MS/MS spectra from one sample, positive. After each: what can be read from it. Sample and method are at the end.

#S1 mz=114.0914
big peaks [> 33 %] at m/z 114.0913 [C6H12NO+ precursor].
mid-size peaks [8–33 %] at m/z 80.0345.
small peaks [≤ 8 %] at m/z 69.0700 [C5H9+ loss of CH3NO] / 96.0808 [C6H10N+ loss of H2O] / 68.0496 [C4H6N+ loss of C2H6O] / 79.0543 [C6H7+ loss of H2O + NH3] / 86.0601 [C4H8NO+ loss of C2H4] / 94.0451 / 71.0291 / 97.0645 [C6H9O+ loss of NH3] / 68.0431.
Result: Ion C6H12NO+, likely [M+H]+ of C6H11NO; structure open. The spectrum may be mixed. Eluted at 1074 s. Collision energy 25.
Ranked candidates for C6H11NO [M+H]+: 0.33 Caprolactam, OC1=NCCCCC1; 0.04 Cyclohexanone oxime, ON=C1CCCCC1; 0.63 other

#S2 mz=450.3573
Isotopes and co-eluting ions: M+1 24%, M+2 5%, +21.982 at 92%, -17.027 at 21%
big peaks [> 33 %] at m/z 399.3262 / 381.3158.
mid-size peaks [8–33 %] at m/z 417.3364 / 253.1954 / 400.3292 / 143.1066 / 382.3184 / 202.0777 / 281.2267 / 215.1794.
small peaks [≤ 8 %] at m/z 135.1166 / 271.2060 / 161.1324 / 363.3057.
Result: Ion formula probably C27H48NO4+. This scan alone may not settle the call. Eluted at 1057 s. Collision energy 25.

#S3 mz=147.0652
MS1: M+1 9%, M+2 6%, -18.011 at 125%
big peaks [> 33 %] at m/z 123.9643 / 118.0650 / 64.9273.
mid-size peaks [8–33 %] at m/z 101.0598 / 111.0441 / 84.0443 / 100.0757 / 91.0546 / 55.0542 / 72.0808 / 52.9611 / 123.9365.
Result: The ion is C6H11O4+. Some main peaks are unassigned, so the spectrum may be mixed. Eluted at 1074 s. Collision energy 25.

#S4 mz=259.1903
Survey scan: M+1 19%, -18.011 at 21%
big peaks [> 33 %] at m/z 129.0546 [C6H9O3+] / 101.0596 [C5H9O2+] / 111.0441 [C6H7O2+] / 147.0650 [C6H11O4+].
mid-size peaks [8–33 %] at m/z 202.0777 / 57.0700 [C4H9+] / 217.9565 / 83.0491 [C5H7O+] / 241.1272 / 118.9990 / 148.0112 / 181.0871 / 105.1189.
Result: [M+H]+ of C14H26O4; probably Mono(2-ethylhexyl) adipate, CCCCC(CC)COC(=O)CCCCC(=O)O or a near isomer. Likely class: Fatty Acyls. Eluted at 1108 s. Collision energy 25.
Ranked candidates for C14H26O4 [M+H]+: 0.20 Mono(2-ethylhexyl) adipate, CCCCC(CC)COC(=O)CCCCC(=O)O; 0.04 Diisobutyl adipate, CC(C)COC(=O)CCCCC(=O)OCC(C)C; 0.76 other

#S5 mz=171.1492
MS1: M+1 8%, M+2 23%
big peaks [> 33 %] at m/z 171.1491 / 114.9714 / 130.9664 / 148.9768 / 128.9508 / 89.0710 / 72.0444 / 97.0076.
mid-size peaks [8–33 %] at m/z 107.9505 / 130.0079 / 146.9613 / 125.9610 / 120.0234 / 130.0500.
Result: Ion formula probably C9H19N2O+. Some main peaks are unassigned, so the spectrum may be mixed. Eluted at 1070 s. Collision energy 25.

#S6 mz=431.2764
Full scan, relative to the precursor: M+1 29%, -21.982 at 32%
big peaks [> 33 %] at m/z 431.2764 [C24H40NaO5+ precursor].
mid-size peaks [8–33 %] at m/z 355.2632 [C24H35O2+ loss of H5NaO3] / 413.3049 / 373.2740 [C24H37O3+ loss of H3NaO2].
small peaks [≤ 8 %] at m/z 202.0777 / 253.1959 / 245.1529 [C16H21O2+] / 414.3066 / 395.2948 / 285.1857 / 89.0597 / 392.1396 / 162.9790 / 102.1374.
Result: [M+Na]+ of C24H40O5; probably cholic acid, CC(CCC(=O)O)C1CCC2C3C(O)CC4CC(O)CCC4(C)C3CC(O)C12C or a near isomer. Likely class: Steroids and steroid derivatives. Eluted at 1058 s. Collision energy 25.
Ranked candidates for C24H40O5 [M+Na]+: 0.24 cholic acid, CC(CCC(=O)O)C1CCC2C3C(O)CC4CC(O)CCC4(C)C3CC(O)C12C; 0.09 3alpha,11beta,12beta-Trihydroxy-5beta-cholan-24-oic Acid, CC(CCC(=O)O)C1CCC2C3CCC4CC(O)CCC4(C)C3C(O)C(O)C12C; 0.07 1,3,12-Trihydroxycholan-24-oic acid, CC(CCC(=O)O)C1CCC2C3CCC4CC(O)CC(O)C4(C)C3CC(O)C12C; 0.06 3alpha,12alpha,15alpha-Trihydroxy-5beta-cholan-24-oic Acid, CC(CCC(=O)O)C1CC(O)C2C3CCC4CC(O)CCC4(C)C3CC(O)C12C; 0.05 avicholic acid, CC(CCC(=O)O)C1C(O)CC2C3C(O)CC4CC(O)CCC4(C)C3CCC21C; 0.49 other

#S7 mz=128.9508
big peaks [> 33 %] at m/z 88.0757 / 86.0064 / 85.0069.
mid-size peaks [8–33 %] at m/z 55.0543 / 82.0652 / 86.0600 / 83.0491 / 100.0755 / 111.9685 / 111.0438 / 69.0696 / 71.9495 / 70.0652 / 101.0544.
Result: No annotation. The spectrum may be mixed. Eluted at 1089 s. Collision energy 25.

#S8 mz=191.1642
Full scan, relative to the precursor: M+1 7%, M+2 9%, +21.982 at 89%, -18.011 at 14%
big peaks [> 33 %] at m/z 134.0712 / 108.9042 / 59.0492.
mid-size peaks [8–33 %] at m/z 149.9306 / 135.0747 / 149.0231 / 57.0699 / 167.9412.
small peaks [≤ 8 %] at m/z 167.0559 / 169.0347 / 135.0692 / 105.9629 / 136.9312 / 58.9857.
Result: Ion formula probably C10H23O3+. The call may need more than this one scan. Some main peaks are unassigned, so the spectrum may be mixed. Eluted at 1100 s. Collision energy 25.

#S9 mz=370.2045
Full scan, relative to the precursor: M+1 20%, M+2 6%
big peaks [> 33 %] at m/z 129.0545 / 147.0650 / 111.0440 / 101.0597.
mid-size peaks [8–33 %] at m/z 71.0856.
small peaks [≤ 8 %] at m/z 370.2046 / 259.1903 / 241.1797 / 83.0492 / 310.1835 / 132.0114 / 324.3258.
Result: Probably not a sample metabolite as such: magnesium adduct ion, MgC15H33NO6Na+. Eluted at 1105 s. Collision energy 25.

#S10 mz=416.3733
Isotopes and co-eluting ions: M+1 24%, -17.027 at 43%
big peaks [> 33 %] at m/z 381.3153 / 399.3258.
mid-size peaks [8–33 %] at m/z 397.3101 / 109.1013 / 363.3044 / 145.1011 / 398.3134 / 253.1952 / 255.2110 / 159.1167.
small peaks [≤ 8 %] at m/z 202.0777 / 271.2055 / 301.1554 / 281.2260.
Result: Ion formula probably C24H50NO4+. This scan alone may not settle the call. Some main peaks are unassigned, so the spectrum may be mixed. Eluted at 1086 s. Collision energy 25.

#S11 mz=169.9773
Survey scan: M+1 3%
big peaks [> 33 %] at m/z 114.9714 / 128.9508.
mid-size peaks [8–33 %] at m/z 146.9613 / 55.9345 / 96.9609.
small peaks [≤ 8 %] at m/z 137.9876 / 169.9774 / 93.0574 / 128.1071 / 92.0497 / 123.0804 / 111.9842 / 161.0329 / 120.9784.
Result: Reads as inorganic or metal-containing ion. Eluted at 1100 s. Collision energy 25.

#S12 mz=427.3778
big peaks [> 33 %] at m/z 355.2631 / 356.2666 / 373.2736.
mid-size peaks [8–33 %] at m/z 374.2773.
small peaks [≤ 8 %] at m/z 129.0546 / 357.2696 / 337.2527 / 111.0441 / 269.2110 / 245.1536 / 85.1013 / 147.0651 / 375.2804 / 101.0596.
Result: The ion is C26H51O4+. This scan alone may not settle the call. Some main peaks are unassigned, so the spectrum may be mixed. The spectrum may be mixed. Eluted at 1064 s. Collision energy 25.

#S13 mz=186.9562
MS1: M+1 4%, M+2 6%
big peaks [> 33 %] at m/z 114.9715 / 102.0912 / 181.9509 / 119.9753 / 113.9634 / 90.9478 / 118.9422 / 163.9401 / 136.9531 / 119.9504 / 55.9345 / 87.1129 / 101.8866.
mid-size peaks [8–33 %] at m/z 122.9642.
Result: Reads as inorganic or metal-containing ion. Eluted at 1097 s. Collision energy 25.

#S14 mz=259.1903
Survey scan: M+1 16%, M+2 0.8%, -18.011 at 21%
big peaks [> 33 %] at m/z 129.0546 [C6H9O3+] / 101.0596 [C5H9O2+] / 111.0440 [C6H7O2+] / 147.0649 [C6H11O4+].
mid-size peaks [8–33 %] at m/z 202.0777 / 57.0699 [C4H9+] / 150.9326 / 55.0544 [C4H7+] / 70.0909 / 235.8073 / 216.2191 / 99.0696 / 218.9112 / 110.1191.
Result: [M+H]+ of C14H26O4; probably Mono(2-ethylhexyl) adipate, CCCCC(CC)COC(=O)CCCCC(=O)O or a near isomer. Eluted at 1071 s. Collision energy 25.
Ranked candidates for C14H26O4 [M+H]+: 0.20 Mono(2-ethylhexyl) adipate, CCCCC(CC)COC(=O)CCCCC(=O)O; 0.04 Diisobutyl adipate, CC(C)COC(=O)CCCCC(=O)OCC(C)C; 0.76 other

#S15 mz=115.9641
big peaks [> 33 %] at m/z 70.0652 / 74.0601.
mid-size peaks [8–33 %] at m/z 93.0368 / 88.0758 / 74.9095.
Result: Not annotated. Eluted at 1070 s. Collision energy 25.

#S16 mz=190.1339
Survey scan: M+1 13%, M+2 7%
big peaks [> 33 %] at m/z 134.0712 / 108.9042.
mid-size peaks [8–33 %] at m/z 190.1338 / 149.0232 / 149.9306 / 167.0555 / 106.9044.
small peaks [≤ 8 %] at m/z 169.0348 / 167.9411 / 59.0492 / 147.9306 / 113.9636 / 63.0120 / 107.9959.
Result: Losses from the precursor: C4H8 to 134.0712. By mass alone: 134.0712 C7H8N3+. Eluted at 1101 s. Collision energy 25.

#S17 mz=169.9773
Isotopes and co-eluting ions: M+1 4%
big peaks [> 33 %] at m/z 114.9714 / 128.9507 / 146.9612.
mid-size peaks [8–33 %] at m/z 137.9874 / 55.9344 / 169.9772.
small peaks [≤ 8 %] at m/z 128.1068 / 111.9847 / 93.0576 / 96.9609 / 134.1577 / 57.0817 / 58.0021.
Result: Reads as inorganic or metal-containing ion. Eluted at 1077 s. Collision energy 25.

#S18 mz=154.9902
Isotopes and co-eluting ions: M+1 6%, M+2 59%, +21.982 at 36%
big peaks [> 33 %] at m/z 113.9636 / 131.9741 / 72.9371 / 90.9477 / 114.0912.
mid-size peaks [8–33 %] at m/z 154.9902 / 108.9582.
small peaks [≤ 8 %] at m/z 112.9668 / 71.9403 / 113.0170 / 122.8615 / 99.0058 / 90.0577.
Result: Reads as inorganic or metal-containing ion. Eluted at 1088 s. Collision energy 25.

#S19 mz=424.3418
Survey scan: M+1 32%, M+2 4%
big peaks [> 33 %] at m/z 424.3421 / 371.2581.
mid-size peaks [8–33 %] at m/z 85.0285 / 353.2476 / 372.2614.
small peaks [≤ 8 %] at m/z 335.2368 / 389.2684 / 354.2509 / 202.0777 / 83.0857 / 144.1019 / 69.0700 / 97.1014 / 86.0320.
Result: Ion formula probably C25H46NO4+. Eluted at 1056 s. Collision energy 25.

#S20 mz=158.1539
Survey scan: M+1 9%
big peaks [> 33 %] at m/z 158.1539 [C9H20NO+ precursor].
mid-size peaks [8–33 %] at m/z 102.0914 [C5H12NO+ loss of C4H8] / 57.0700 [C4H9+].
small peaks [≤ 8 %] at m/z 115.9641 / 117.9595 / 116.0707 / 135.9700 / 74.9378 / 70.0653 [C4H8N+ loss of C5H12O] / 55.9345 / 92.9483 / 94.9436 / 112.0759 / 76.9332.
Result: Ion C9H20NO+, likely [M+H]+ of C9H19NO; structure open. Eluted at 1066 s. Collision energy 25.

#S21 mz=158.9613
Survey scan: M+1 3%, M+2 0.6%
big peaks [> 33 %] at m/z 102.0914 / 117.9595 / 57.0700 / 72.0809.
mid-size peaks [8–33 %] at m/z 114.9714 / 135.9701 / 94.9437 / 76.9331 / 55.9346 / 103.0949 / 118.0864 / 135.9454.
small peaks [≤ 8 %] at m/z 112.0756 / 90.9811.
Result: Reads as inorganic or metal-containing ion. This scan alone may not settle the call. Eluted at 1068 s. Collision energy 25.

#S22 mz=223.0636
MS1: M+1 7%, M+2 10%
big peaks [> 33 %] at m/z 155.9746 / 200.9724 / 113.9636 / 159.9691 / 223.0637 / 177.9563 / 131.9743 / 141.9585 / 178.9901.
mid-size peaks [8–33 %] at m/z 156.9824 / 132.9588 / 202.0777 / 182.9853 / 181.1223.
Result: Reads as inorganic or metal-containing ion. This scan alone may not settle the call. Eluted at 1069 s. Collision energy 25.

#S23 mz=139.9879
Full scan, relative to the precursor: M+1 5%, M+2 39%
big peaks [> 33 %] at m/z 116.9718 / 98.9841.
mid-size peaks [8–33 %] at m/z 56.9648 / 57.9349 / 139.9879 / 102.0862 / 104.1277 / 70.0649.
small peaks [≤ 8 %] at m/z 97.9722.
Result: Reads as inorganic or metal-containing ion. Eluted at 1097 s. Collision energy 25.

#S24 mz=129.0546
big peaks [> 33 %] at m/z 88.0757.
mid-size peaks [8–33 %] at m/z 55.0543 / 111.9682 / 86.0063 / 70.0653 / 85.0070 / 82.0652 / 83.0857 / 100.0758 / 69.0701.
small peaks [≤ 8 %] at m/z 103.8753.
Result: Losses from the precursor: C2H2O3 to 55.0543. By mass alone: 69.0701 C5H9+, 55.0543 C4H7+. The spectrum may be mixed. Eluted at 1090 s. Collision energy 25.

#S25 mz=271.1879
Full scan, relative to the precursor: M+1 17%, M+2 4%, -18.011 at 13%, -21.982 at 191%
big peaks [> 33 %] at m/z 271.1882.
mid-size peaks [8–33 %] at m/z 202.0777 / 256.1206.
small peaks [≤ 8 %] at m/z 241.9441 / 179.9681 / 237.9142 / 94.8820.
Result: The ion is C13H28NaO4+. This ion alone may not settle the call. Eluted at 1082 s. Collision energy 25.

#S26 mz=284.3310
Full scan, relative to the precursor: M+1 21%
big peaks [> 33 %] at m/z 284.3311 [C19H42N+ precursor].
small peaks [≤ 8 %] at m/z 60.0809 [C3H10N+] / 57.0700 [C4H9+] / 202.0777.
Result: [M]+ of C19H42N; probably cetrimonium, CCCCCCCCCCCCCCCC[N+](C)(C)C or a near isomer. Likely class: Organonitrogen compounds. Eluted at 1066 s. Collision energy 25.
Ranked candidates for C19H42N [M]+: 0.44 cetrimonium, CCCCCCCCCCCCCCCC[N+](C)(C)C; 0.56 other

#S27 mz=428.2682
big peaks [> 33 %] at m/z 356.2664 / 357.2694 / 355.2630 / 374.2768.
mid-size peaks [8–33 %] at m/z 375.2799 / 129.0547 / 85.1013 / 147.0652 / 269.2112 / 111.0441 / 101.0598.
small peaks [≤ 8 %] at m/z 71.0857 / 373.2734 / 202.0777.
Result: By mass alone: 147.0652 C6H11O4+, 129.0547 C6H9O3+, 111.0441 C6H7O2+, 101.0598 C5H9O2+, 85.1013 C6H13+, 71.0857 C5H11+. The spectrum may be mixed. Eluted at 1063 s. Collision energy 25.

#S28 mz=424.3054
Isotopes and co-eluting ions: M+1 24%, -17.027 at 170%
big peaks [> 33 %] at m/z 371.2582 [C24H35O3+ loss of 2 H2O + NH3].
mid-size peaks [8–33 %] at m/z 353.2477 [C24H33O2+ loss of H9NO3] / 424.3056 [C24H42NO5+ precursor] / 372.2614.
small peaks [≤ 8 %] at m/z 335.2370 [C24H31O+ loss of H11NO4] / 354.2511 / 389.2683 [C24H37O4+ loss of H2O + NH3] / 317.2265 / 245.1540 / 202.0777 / 271.1689 / 243.1738.
Result: Tentatively 7-Ketodeoxycholic acid, CC(CCC(=O)O)C1CCC2C3C(=O)CC4CC(O)CCC4(C)C3CC(O)C12C (C24H38O5, [M+NH4]+). Eluted at 1065 s. Collision energy 25.
Ranked candidates for C24H38O5 [M+NH4]+: 0.56 7-Ketodeoxycholic acid, CC(CCC(=O)O)C1CCC2C3C(=O)CC4CC(O)CCC4(C)C3CC(O)C12C; 0.04 CC(CCC(=O)O)C1CCC2C3C(O)CC4CC(O)CCC4(C)C3C(=O)CC12C; 0.40 other

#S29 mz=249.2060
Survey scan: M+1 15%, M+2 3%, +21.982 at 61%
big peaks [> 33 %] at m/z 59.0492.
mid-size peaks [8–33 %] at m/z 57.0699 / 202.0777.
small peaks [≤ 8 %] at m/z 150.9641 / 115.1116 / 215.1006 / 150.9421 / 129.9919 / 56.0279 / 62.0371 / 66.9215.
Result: Candidate ion formulas, none certain: C13H29O4+ (score 0.59, explains 45%). The first would be C13H28O4 as [M+H]+. If C13H29O4+: peaks explained: 115.1116 C7H15O+, 59.0492 C3H7O+, 57.0699 C4H9+. Eluted at 1081 s. Collision energy 25.

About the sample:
Species: Homo sapiens
Mass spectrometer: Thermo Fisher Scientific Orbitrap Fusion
Run details: extract: methanol; material: infant stool; clinical group: maternal vitamin D sufficient (25-D >45 ng/mL); sample source: Infant Stool MS Ionization; chromatography: Reversed phase; Phenomenex Luna C18 (100 mm x 1 mm, 3-micron, 100 angstrom Pore); vitamin d status: High
Dataset: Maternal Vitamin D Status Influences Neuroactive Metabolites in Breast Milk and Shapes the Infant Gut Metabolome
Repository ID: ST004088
